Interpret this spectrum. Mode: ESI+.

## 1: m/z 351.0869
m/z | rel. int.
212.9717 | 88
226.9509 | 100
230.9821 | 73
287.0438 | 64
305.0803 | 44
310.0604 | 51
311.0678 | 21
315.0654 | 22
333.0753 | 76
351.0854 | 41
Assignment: Best ion formula, uncertain: C20H15O6+. A better scan would help confirm this. Some main peaks are unassigned, so the spectrum may be mixed. It comes off at 4.5 min.

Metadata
Acquired on: Q Exactive
Study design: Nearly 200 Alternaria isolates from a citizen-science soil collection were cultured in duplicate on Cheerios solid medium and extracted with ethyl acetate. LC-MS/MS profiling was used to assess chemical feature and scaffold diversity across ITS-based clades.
This injection: run type: standard; extract: ethyl acetate; material: altertoxin II; method: C18 reverse phase, positive ESI, Q Exactive
Project: Chemical and Genetic Fungal Diversity
